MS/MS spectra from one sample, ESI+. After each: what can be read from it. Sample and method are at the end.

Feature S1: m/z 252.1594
• 57.0704=0.04
• 68.0501=0.04 = C4H6N+ (loss of C10H16O3)
• 69.0342=0.31 = C4H5O+ (loss of C10H17NO2)
• 86.0606=1.00 = C4H8NO+ (loss of C10H14O2)
• 104.1071=0.08 = C5H14NO+ (loss of C9H8O2)
• 178.0867=0.04
• 217.1228=0.17 = C14H17O2+ (loss of H2O + NH3)
• 234.1485=0.09 = C14H20NO2+ (loss of H2O)
• 235.1329=0.24 = C14H19O3+ (loss of NH3)
• 252.1600=0.06 = C14H22NO3+ precursor
-> Likely formula C14H21NO3 ([M+H]+, ion C14H22NO3+). (p = 0.90). RT 4.6 min.

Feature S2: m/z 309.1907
• 59.0499=1.00 = C3H7O+
• 69.0705=0.07 = C5H9+
• 93.0705=0.06 = C7H9+
• 105.0707=0.06 = C8H9+
• 117.0549=0.45 = C5H9O3+ (loss of C9H20O4)
• 135.0806=0.07 = C9H11O+ (loss of C5H18O6)
• 145.1016=0.07 = C11H13+ (loss of C3H16O7)
• 157.1015=0.07 = C12H13+ (loss of C2H16O7)
• 173.1332=0.06 = C13H17+ (loss of CH12O7)
• 189.0923=0.08
• 189.1276=0.07 = C13H17O+ (loss of CH12O6)
• 199.1128=0.08
• 201.1254=0.06
• 217.1226=0.08
• 227.1062=0.06
• 245.1178=0.10
• 263.1284=0.07
• 291.1220=0.06
-> Tentative composition C14H29O7+. (p = 0.56). RT 4.4 min.
Candidates for C14H28O7 [M+H]+, with the chance of each: CC(CO)OCC(C)OCC(C)OCC(C)OCC(=O)O (0.21); not listed (0.79)

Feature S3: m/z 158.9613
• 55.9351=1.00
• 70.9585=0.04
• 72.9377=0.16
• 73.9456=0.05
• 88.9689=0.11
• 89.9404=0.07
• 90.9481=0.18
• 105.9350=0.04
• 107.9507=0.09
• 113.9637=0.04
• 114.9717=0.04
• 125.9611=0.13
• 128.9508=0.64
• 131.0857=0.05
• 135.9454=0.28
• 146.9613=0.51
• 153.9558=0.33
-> Reads as inorganic or metal-containing ion. (p = 0.80). RT 3.6 min.

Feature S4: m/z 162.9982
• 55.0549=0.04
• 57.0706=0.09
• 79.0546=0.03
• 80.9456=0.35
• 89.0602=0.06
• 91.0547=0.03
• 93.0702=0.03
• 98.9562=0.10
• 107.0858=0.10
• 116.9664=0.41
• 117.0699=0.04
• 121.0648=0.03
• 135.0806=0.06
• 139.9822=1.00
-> Reads as inorganic or metal-containing ion. (p = 0.80). RT 3.9 min.

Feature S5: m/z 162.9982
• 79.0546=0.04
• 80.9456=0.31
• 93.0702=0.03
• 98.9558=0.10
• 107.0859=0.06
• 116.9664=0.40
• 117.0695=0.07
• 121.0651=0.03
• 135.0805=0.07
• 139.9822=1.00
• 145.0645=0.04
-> Reads as inorganic or metal-containing ion. (p = 0.80). RT 4.6 min.

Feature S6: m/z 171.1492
• 55.0550=0.13 = C4H7+ (loss of C5H12N2O)
• 57.0706=0.03
• 72.0450=0.86 = C3H6NO+ (loss of C6H13N)
• 83.0861=0.30 = C6H11+ (loss of C3H8N2O)
• 89.0714=1.00 = C3H9N2O+ (loss of C6H10)
• 128.0621=0.03
• 143.0854=0.05
• 148.9769=0.05
• 156.0934=0.05
• 171.1492=0.82 = C9H19N2O+ precursor
-> Likely formula C9H18N2O ([M+H]+, ion C9H19N2O+). (p = 0.90). RT 4.7 min.
Candidates for C9H18N2O [M+H]+, with the chance of each: 3-Cyclohexyl-1,1-dimethylurea, CN(C)C(=O)NC1CCCCC1 (0.24); not listed (0.76)

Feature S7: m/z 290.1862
• 86.0605=0.08 = C4H8NO+
• 112.0758=0.04 = C6H10NO+ (loss of C10H14N2O)
• 137.0837=0.08
• 152.1071=0.26 = C9H14NO+ (loss of C7H10N2O)
• 178.1227=0.33 = C11H16NO+ (loss of C5H8N2O)
• 179.1180=0.32 = C10H15N2O+ (loss of C6H9NO)
• 205.1336=1.00 = C12H17N2O+ (loss of C4H7NO)
-> Tentative composition C16H24N3O2+. (p = 0.70). RT 3.6 min.

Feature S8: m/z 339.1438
• 59.0498=0.22 = C3H7O+
• 89.0602=1.00 = C4H9O2+
• 107.0859=0.08 = C8H11+
• 135.0802=0.09 = C9H11O+
• 147.0809=0.08 = C10H11O+ (loss of C7H12O6)
• 147.1019=0.09 = C7H15O3+ (loss of C10H8O4)
• 159.0820=0.07
• 173.0963=0.09 = C12H13O+ (loss of C5H10O6)
• 175.1126=0.08 = C12H15O+ (loss of C5H8O6)
• 187.1114=0.08 = C13H15O+ (loss of C4H8O6)
• 199.1118=0.09 = C14H15O+ (loss of C3H8O6)
• 201.1266=0.10
• 215.1062=0.11 = C14H15O2+ (loss of C3H8O5)
• 229.1213=0.09
• 233.1175=0.10 = C14H17O3+ (loss of C3H6O4)
• 257.1184=0.09 = C16H17O3+ (loss of CH6O4)
• 275.1282=0.07 = C16H19O4+ (loss of CH2O2 + H2O)
• 339.1429=0.18 = C17H23O7+ precursor
-> Likely formula C17H22O7 ([M+H]+, ion C17H23O7+). (p = 0.81). RT 4.4 min.
Candidates for C17H22O7 [M+H]+, with the chance of each: CC(=O)OC1C(C)C2C=CC(=O)C2(C)CC2C1OC(=O)C2(O)CO (0.05); CC(=O)OC1C2C(C(=O)OC2(C)C)C2(O)CCC3C(=O)OC1C32C (0.04); CC(=O)OCC12CC3OC(=O)C(C)C3CC1C(C)C1OC(=O)C2O1 (0.04); not listed (0.87)

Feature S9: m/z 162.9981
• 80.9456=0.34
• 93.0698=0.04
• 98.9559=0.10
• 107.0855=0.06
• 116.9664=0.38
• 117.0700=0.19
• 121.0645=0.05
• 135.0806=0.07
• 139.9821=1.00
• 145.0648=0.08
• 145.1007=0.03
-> Reads as inorganic or metal-containing ion. (p = 0.80). RT 4.4 min.

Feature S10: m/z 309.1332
• 59.0498=1.00 = C3H7O+
• 89.0601=0.08 = C4H9O2+
• 107.0862=0.07 = C8H11+
• 117.0549=0.37 = C5H9O3+ (loss of C11H12O3)
• 119.0855=0.07 = C9H11+ (loss of C7H10O6)
• 131.0703=0.09 = C6H11O3+ (loss of C10H10O3)
• 143.0857=0.07 = C11H11+ (loss of C5H10O6)
• 147.0801=0.11 = C10H11O+ (loss of C6H10O5)
• 157.1015=0.08 = C12H13+ (loss of C4H8O6)
• 161.0596=0.06 = C10H9O2+ (loss of C6H12O4)
• 161.0964=0.08 = C11H13O+ (loss of C5H8O5)
• 175.1113=0.09 = C12H15O+ (loss of C4H6O5)
• 185.0954=0.09 = C13H13O+ (loss of C3H8O5)
• 189.1267=0.06 = C13H17O+ (loss of C3H4O5)
• 203.1069=0.15 = C13H15O2+ (loss of C3H6O4)
• 217.1231=0.12 = C14H17O2+ (loss of C2H4O4)
• 245.1168=0.14 = C15H17O3+ (loss of CH2O2 + H2O)
• 291.1241=0.10 = C16H19O5+ (loss of H2O)
-> Likely formula C16H20O6 ([M+H]+, ion C16H21O6+). (p = 0.84). RT 4.1 min.

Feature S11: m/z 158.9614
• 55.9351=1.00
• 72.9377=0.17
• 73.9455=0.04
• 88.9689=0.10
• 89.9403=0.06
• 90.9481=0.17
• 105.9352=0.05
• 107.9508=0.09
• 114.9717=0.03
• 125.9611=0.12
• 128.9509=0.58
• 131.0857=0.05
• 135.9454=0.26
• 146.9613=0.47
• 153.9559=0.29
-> Reads as inorganic or metal-containing ion. (p = 0.80). RT 3.8 min.

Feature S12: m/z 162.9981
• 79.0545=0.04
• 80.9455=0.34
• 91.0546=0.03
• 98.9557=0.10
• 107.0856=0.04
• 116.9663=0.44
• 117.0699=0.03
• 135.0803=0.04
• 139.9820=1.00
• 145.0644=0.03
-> Reads as inorganic or metal-containing ion. This scan alone may not settle the call. (p = 0.78). RT 3.5 min.

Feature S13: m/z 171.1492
• 55.0549=0.13 = C4H7+ (loss of C5H12N2O)
• 72.0450=0.89 = C3H6NO+ (loss of C6H13N)
• 83.0861=0.25 = C6H11+ (loss of C3H8N2O)
• 89.0714=1.00 = C3H9N2O+ (loss of C6H10)
• 143.0857=0.07
• 148.9772=0.05
• 156.0934=0.06
• 171.1492=0.80 = C9H19N2O+ precursor
-> Likely formula C9H18N2O ([M+H]+, ion C9H19N2O+). (p = 0.90). RT 4.0 min.
Candidates for C9H18N2O [M+H]+, with the chance of each: 3-Cyclohexyl-1,1-dimethylurea, CN(C)C(=O)NC1CCCCC1 (0.24); not listed (0.76)

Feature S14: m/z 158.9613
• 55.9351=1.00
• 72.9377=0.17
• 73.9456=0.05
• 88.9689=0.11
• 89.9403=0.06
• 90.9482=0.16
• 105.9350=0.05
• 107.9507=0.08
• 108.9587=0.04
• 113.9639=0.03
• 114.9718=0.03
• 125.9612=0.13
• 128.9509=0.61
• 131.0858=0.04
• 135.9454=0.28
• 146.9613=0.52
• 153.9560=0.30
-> Reads as inorganic or metal-containing ion. (p = 0.80). RT 4.2 min.

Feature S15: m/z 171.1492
• 55.0549=0.23 = C4H7+ (loss of C5H12N2O)
• 72.0450=0.88 = C3H6NO+ (loss of C6H13N)
• 83.0861=0.39 = C6H11+ (loss of C3H8N2O)
• 89.0714=1.00 = C3H9N2O+ (loss of C6H10)
• 107.0859=0.04
• 125.0965=0.05 = C8H13O+ (loss of CH6N2)
• 129.0699=0.03
• 143.0852=0.09
• 148.9771=0.05
• 156.0935=0.08
• 171.1492=0.78 = C9H19N2O+ precursor
-> Likely formula C9H18N2O ([M+H]+, ion C9H19N2O+). (p = 0.89). RT 4.2 min.
Candidates for C9H18N2O [M+H]+, with the chance of each: 3-Cyclohexyl-1,1-dimethylurea, CN(C)C(=O)NC1CCCCC1 (0.23); not listed (0.77)

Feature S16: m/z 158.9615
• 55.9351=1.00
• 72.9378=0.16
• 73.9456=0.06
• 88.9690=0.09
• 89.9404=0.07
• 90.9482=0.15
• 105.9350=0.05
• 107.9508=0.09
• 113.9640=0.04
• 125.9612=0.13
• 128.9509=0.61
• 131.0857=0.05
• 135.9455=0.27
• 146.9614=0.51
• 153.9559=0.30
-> Reads as inorganic or metal-containing ion. (p = 0.80). RT 3.9 min.

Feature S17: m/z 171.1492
• 55.0549=0.12 = C4H7+ (loss of C5H12N2O)
• 71.0498=0.03
• 72.0450=0.90 = C3H6NO+ (loss of C6H13N)
• 83.0860=0.29 = C6H11+ (loss of C3H8N2O)
• 89.0714=1.00 = C3H9N2O+ (loss of C6H10)
• 107.0859=0.05 = C8H11+ (loss of CH8N2O)
• 125.0964=0.07 = C8H13O+ (loss of CH6N2)
• 143.0859=0.06
• 143.1066=0.04
• 153.0910=0.05
• 156.0931=0.04
• 171.1492=0.86 = C9H19N2O+ precursor
-> Likely formula C9H18N2O ([M+H]+, ion C9H19N2O+). (p = 0.89). RT 3.5 min.
Candidates for C9H18N2O [M+H]+, with the chance of each: 3-Cyclohexyl-1,1-dimethylurea, CN(C)C(=O)NC1CCCCC1 (0.23); not listed (0.77)

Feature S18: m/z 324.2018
• 57.0342=0.08 = C3H5O+
• 59.0498=1.00 = C3H7O+
• 69.0704=0.06 = C5H9+
• 74.0967=0.06
• 75.0447=0.03
• 81.0703=0.03
• 97.0652=0.14 = C6H9O+
• 115.0756=0.57 = C6H11O2+
• 117.0548=0.76 = C5H9O3+
• 303.3323=0.05
• 306.1359=0.04
-> Likely formula C14H26O7 ([M+NH4]+, ion C14H30NO7+). (p = 0.82). RT 4.2 min.

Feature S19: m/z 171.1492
• 55.0550=0.10 = C4H7+ (loss of C5H12N2O)
• 72.0450=0.93 = C3H6NO+ (loss of C6H13N)
• 83.0860=0.26 = C6H11+ (loss of C3H8N2O)
• 89.0714=1.00 = C3H9N2O+ (loss of C6H10)
• 128.0623=0.03
• 143.0856=0.06
• 148.9772=0.03
• 156.0938=0.05
• 171.1492=0.85 = C9H19N2O+ precursor
-> Likely formula C9H18N2O ([M+H]+, ion C9H19N2O+). (p = 0.90). RT 3.8 min.
Candidates for C9H18N2O [M+H]+, with the chance of each: 3-Cyclohexyl-1,1-dimethylurea, CN(C)C(=O)NC1CCCCC1 (0.24); not listed (0.76)

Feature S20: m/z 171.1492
• 55.0549=0.13 = C4H7+ (loss of C5H12N2O)
• 72.0450=0.89 = C3H6NO+ (loss of C6H13N)
• 83.0860=0.30 = C6H11+ (loss of C3H8N2O)
• 89.0714=1.00 = C3H9N2O+ (loss of C6H10)
• 128.0621=0.04
• 129.0701=0.03
• 143.0855=0.05
• 148.9778=0.04
• 156.0934=0.08
• 171.1493=0.83 = C9H19N2O+ precursor
-> Likely formula C9H18N2O ([M+H]+, ion C9H19N2O+). (p = 0.89). RT 4.3 min.
Candidates for C9H18N2O [M+H]+, with the chance of each: 3-Cyclohexyl-1,1-dimethylurea, CN(C)C(=O)NC1CCCCC1 (0.24); not listed (0.76)

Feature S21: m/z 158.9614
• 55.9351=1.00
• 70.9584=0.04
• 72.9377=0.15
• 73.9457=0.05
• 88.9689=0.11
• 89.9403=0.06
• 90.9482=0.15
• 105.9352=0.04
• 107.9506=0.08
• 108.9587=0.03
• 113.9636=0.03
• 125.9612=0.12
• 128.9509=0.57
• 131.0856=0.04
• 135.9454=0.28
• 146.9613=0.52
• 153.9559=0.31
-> Reads as inorganic or metal-containing ion. (p = 0.80). RT 4.1 min.

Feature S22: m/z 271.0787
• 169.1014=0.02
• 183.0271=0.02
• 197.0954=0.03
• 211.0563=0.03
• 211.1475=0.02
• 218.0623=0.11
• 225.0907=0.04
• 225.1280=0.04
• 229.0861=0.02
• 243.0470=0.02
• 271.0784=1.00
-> Ion formula C10H16NaO7+; adduct and structure open. Another ion of the same compound would help confirm this. RT 3.7 min.

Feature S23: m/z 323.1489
• 59.0499=1.00 = C3H7O+
• 73.0290=0.11 = C3H5O2+
• 83.0495=0.11 = C5H7O+
• 103.0756=0.10 = C5H11O2+
• 117.0544=0.13 = C5H9O3+
• 131.0706=0.25 = C6H11O3+ (loss of C11H12O3)
• 135.0809=0.09 = C9H11O+ (loss of C8H12O5)
• 151.0754=0.08 = C9H11O2+ (loss of C8H12O4)
• 157.1009=0.09 = C12H13+ (loss of C5H10O6)
• 171.1163=0.11 = C13H15+ (loss of C4H8O6)
• 173.0951=0.09
• 185.0953=0.08
• 189.0905=0.11 = C12H13O2+ (loss of C5H10O4)
• 217.1214=0.10
• 231.1391=0.12 = C15H19O2+ (loss of C2H4O4)
• 259.1300=0.08
• 305.1375=0.09
• 323.1483=0.13 = C17H23O6+ precursor
-> Likely formula C17H22O6 ([M+H]+, ion C17H23O6+). (p = 0.79). RT 4.5 min.

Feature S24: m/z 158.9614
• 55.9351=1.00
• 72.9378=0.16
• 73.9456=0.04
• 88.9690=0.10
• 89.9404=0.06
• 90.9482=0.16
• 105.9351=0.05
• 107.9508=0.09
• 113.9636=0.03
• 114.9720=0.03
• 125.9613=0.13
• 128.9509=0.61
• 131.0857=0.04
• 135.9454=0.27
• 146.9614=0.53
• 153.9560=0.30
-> Reads as inorganic or metal-containing ion. (p = 0.80). RT 4.6 min.

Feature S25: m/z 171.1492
• 55.0548=0.09 = C4H7+ (loss of C5H12N2O)
• 72.0450=0.89 = C3H6NO+ (loss of C6H13N)
• 83.0861=0.27 = C6H11+ (loss of C3H8N2O)
• 89.0715=1.00 = C3H9N2O+ (loss of C6H10)
• 128.0621=0.03
• 143.0856=0.06
• 148.9768=0.06
• 156.0932=0.07
• 171.1493=0.88 = C9H19N2O+ precursor
-> Likely formula C9H18N2O ([M+H]+, ion C9H19N2O+). (p = 0.90). RT 4.1 min.
Candidates for C9H18N2O [M+H]+, with the chance of each: 3-Cyclohexyl-1,1-dimethylurea, CN(C)C(=O)NC1CCCCC1 (0.24); not listed (0.76)

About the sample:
Source given for the study: environmental samples
Instrument: Q Exactive HF
Preparation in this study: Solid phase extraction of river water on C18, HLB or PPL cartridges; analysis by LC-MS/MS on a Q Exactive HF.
Extract: HLB solid phase extraction
Material: river water dissolved organic matter
Study: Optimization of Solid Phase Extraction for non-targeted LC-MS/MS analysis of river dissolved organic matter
